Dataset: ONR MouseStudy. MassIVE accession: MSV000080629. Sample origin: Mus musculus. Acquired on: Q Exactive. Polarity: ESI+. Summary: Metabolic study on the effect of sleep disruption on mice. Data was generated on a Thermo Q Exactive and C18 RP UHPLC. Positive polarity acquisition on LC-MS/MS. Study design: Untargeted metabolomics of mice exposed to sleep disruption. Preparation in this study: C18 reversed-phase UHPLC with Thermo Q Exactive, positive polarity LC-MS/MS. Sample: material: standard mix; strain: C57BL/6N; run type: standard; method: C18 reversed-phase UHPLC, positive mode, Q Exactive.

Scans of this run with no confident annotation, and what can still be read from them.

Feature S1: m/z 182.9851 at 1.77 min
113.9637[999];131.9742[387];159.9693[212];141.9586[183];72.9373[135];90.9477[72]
Likely inorganic or metal-containing ion. Estimated probability 0.80.

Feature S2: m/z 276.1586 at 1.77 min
276.1590[999] = C16H22NO3+ precursor;248.1278[140] = C14H18NO3+ (loss of C2H4);249.1319[23];203.1294[13];230.1182[7] = C14H16NO2+ (loss of C2H6O);250.9375[7];235.1709[6];154.0797[6]
Best ion formula, uncertain: C16H22NO3+. Estimated probability 0.67.

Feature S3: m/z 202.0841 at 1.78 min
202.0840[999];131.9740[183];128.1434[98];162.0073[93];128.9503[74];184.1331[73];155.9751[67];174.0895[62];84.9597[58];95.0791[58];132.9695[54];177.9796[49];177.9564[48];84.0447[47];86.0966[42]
The ion is C10H13NNaO2+. Another ion of the same compound would help confirm this.

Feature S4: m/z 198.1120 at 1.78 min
180.1019[999] = C10H14NO2+ (loss of H2O);152.1071[692] = C9H14NO+ (loss of CH2O2);198.1125[670] = C10H16NO3+ precursor;74.0967[460] = C4H12N+;125.0027[422];158.0030[316];174.9846[313];106.9922[211];181.1054[151];176.0127[150];140.0468[128] = C7H8O3+•;100.0757[94] = C5H10NO+ (loss of C5H6O2);153.1106[69]
Ion C10H16NO3+, likely [M+H]+ of C10H15NO3; structure open. Estimated probability 0.83.

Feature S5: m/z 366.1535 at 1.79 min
206.1176[999] = C12H16NO2+;207.1209[137];191.0941[104] = C11H13NO2+•;90.9766[54]
Best ion formula, uncertain: C18H24NO7+. Estimated probability 0.59.

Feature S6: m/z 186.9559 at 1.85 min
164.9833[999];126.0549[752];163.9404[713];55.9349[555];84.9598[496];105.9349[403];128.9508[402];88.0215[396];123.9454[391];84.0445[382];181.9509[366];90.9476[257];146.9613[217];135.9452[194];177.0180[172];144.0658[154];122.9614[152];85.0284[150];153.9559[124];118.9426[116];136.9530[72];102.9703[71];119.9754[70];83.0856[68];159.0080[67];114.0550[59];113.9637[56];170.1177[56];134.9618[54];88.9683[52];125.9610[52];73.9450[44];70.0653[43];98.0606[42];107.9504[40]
Likely inorganic or metal-containing ion. Estimated probability 0.80.

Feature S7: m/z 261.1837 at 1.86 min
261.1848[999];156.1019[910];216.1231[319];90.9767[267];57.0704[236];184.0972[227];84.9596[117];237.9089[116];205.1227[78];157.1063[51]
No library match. No confident formula. Small ions: 57.0704 C4H9+.

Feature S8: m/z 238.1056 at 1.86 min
238.1062[999] = C10H17NNaO4+ precursor;178.0857[134] = C10H12NO2+ (loss of H5NaO2);89.0597[92] = C4H9O2+;213.9231[90];90.9768[49];150.0910[27] = C9H12NO+ (loss of CH5NaO3);133.0853[26] = C6H13O3+;55.9348[21];183.9124[21];59.0497[19] = C3H7O+;231.9336[17];214.9203[16];201.9231[15];84.9599[14];100.0237[14];60.0864[13];99.8503[12];58.9616[10]
Ion C10H17NNaO4+, likely [M+Na]+ of C10H17NO4; structure open. Another ion of the same compound would help confirm this. Estimated probability 0.80.

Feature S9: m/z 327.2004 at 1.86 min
89.0597[999] = C4H9O2+;133.0857[497] = C6H13O3+;280.0588[495];281.0620[93];103.0390[78] = C4H7O3+;212.0702[75];296.1940[62];256.2605[52];292.7469[52];191.1591[50]
[M+H]+ of C14H30O8, probably heptaethylene glycol, OCCOCCOCCOCCOCCOCCOCCO. Class: Organooxygen compounds. Estimated probability 0.90.
Chance of each structure for C14H30O8 [M+H]+: 90% heptaethylene glycol, OCCOCCOCCOCCOCCOCCOCCO | 10% none of these

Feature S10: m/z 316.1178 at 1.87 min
240.1017[999] = C15H14NO2+ (loss of C2H4O3);272.1278[659] = C16H18NO3+ (loss of CO2);316.1183[170] = C17H18NO5+ precursor;273.1299[155];241.1043[141]
Best ion formula, uncertain: C17H18NO5+. Estimated probability 0.52.

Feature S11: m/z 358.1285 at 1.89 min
211.0991[999] = C14H13NO+•;314.1379[479] = C18H20NO4+ (loss of CO2);286.1065[165] = C16H16NO4+ (loss of C3H4O2);358.1285[151] = C19H20NO6+ precursor;212.1022[130];315.1412[111];285.0989[87];103.0392[71] = C4H7O3+;90.9766[68];89.0597[67] = C4H9O2+;220.9342[47];210.0908[45] = C14H12NO+
Best ion formula, uncertain: C19H20NO6+. Another ion of the same compound would help confirm this. Estimated probability 0.67.

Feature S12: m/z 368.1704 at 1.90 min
159.0653[999] = C7H11O4+;350.1598[625] = C18H24NO6+ (loss of H2O);164.1071[428] = C10H14NO+;272.0914[291] = C15H14NO4+ (loss of C3H12O3);318.1338[217] = C17H20NO5+ (loss of CH6O2);131.0340[210] = C5H7O4+;304.1176[197] = C16H18NO5+ (loss of C2H8O2);145.0497[159] = C6H9O4+;207.1209[156];351.1648[142];368.1716[118] = C18H26NO7+ precursor;113.0233[102] = C5H5O3+;244.0962[93];206.1178[91] = C12H16NO2+;160.0682[76];305.1197[57];273.0943[46];187.0595[43] = C8H11O5+
Ion C18H26NO7+, likely [M+H]+ of C18H25NO7; structure open. Estimated probability 0.85.

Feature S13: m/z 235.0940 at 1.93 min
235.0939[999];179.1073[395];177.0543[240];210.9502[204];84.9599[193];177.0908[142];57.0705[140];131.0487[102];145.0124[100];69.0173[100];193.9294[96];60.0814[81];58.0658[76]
Best ion formula, uncertain: C11H16NaO4+. Another ion of the same compound would help confirm this.

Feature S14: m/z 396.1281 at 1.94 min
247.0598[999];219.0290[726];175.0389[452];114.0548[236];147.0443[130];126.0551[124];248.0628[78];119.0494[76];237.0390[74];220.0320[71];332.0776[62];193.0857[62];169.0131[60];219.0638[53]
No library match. Tentative formulas, best first: C18H22NO9+, score 0.82. Under C18H22NO9+: fragment formulas: 332.0776 C16H14NO7+, 247.0598 C13H11O5+, 237.0390 C11H9O6+, 219.0290 C11H7O5+, 193.0857 C11H13O3+, 175.0389 C10H7O3+, 169.0131 C7H5O5+, 147.0443 C9H7O2+, 119.0494 C8H7O+.

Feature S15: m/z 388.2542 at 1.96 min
89.0597[999] = C4H9O2+;133.0860[587] = C6H13O3+;177.1127[147] = C8H17O4+;371.2259[78] = C16H35O9+ (loss of NH3);324.0831[51];299.9568[45];310.7644[43];232.7509[43];163.8290[42]
[M+NH4]+ of C16H34O9, probably Octaethylene glycol, OCCOCCOCCOCCOCCOCCOCCOCCO. Class: Organooxygen compounds. Estimated probability 0.89.
Chance of each structure for C16H34O9 [M+NH4]+: 89% Octaethylene glycol, OCCOCCOCCOCCOCCOCCOCCOCCO | 11% none of these

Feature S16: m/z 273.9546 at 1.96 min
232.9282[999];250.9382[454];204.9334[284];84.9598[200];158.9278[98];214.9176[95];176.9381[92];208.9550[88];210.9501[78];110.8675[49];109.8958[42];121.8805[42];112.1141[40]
Likely inorganic or metal-containing ion. Estimated probability 0.80.
